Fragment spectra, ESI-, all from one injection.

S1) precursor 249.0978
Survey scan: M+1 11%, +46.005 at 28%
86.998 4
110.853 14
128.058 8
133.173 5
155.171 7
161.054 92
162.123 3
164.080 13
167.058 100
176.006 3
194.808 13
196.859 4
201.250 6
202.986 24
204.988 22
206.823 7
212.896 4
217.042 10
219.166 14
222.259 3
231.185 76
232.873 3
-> Tentative composition C10H17O7-. Some main peaks are unassigned, so the spectrum may be mixed. Observed at 1638 s. CE 35.

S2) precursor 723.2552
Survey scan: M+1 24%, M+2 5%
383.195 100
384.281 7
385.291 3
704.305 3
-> Formula candidates: C38H44O12P- 0.21; C40H39N2O11- 0.21. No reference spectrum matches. Observed at 1263 s. CE 35.

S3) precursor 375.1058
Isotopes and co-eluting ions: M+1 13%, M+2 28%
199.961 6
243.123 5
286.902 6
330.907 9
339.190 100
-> Tentative composition C13H24ClO10-. Another ion of the same compound would help confirm this. Some main peaks are unassigned, so the spectrum may be mixed. Observed at 1392 s. CE 35.

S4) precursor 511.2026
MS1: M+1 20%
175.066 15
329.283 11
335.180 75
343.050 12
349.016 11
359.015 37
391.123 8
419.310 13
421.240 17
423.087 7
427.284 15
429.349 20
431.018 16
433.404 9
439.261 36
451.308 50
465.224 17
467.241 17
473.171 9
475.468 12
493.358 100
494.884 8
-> Tentative composition C21H35O14-. Some main peaks are unassigned, so the spectrum may be mixed. Observed at 1547 s. CE 35.

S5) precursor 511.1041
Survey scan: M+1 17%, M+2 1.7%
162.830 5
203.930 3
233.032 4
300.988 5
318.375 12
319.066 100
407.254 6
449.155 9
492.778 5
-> Formula candidates: C17H23N2O16- 0.18. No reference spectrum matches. Observed at 1213 s. CE 35.

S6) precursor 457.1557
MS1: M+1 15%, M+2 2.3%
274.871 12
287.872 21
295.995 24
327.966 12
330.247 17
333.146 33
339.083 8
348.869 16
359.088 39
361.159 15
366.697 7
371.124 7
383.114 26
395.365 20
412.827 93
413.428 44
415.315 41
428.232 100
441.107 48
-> Tentative composition C17H29O14-. Another ion of the same compound would help confirm this. Some main peaks are unassigned, so the spectrum may be mixed. Observed at 1385 s. CE 35.

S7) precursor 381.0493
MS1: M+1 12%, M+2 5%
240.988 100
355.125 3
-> Formula candidates: C16H14ClN2O7- 0.12. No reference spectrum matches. Observed at 1695 s. CE 35.

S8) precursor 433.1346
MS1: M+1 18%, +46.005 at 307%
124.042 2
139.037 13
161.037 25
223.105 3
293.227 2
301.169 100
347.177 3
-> Composition C18H25O12-; not identified further. This scan alone may not settle the call. Some main peaks are unassigned, so the spectrum may be mixed. Observed at 1709 s. CE 35.

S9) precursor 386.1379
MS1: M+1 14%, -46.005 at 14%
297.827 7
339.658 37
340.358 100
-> Tentative composition C14H25O12-. The selected precursor is its M+1 isotope peak. Observed at 1106 s. CE 35.

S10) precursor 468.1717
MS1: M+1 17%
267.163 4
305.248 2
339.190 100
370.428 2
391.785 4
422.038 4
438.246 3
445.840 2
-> Formula candidates: C18H30NO13- 0.46. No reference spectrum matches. Observed at 1484 s. CE 35.

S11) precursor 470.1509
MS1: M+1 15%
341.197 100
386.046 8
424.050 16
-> Formula candidates: C21H30NO7P2- 0.10. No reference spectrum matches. Observed at 1189 s. CE 35.

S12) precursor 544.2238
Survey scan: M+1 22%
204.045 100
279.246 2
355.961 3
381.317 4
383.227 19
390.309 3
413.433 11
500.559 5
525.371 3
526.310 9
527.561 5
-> Formula candidates: C25H40NO8P2- 0.53. The first would be C25H41NO8P2 as [M-H]-. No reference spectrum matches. Observed at 1252 s. CE 35.

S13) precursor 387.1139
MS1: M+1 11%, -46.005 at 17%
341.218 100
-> Composition C13H23O13-; not identified further. This scan alone may not settle the call. Some main peaks are unassigned, so the spectrum may be mixed. Observed at 1628 s. CE 35.

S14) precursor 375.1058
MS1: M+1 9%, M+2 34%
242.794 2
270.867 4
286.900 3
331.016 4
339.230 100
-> Tentative composition C13H24ClO10-. Another ion of the same compound would help confirm this. Some main peaks are unassigned, so the spectrum may be mixed. Observed at 1237 s. CE 35.

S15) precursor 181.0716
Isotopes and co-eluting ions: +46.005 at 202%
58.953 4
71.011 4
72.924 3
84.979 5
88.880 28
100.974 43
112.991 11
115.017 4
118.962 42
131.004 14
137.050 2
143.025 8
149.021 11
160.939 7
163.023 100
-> Tentative composition C6H13O6-. Some main peaks are unassigned, so the spectrum may be mixed. Observed at 1544 s. CE 35.

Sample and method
Listed for the study as a whole: Petroselinum crispum, blank sample
Acquired on: LTQ-FT (Thermo Fisher Scientific)
Sample metadata: organism: Petroselinum crispum; tissue: root; treatment: cultivation shelf grown
Study: LC-MS analysis of parsley
Repository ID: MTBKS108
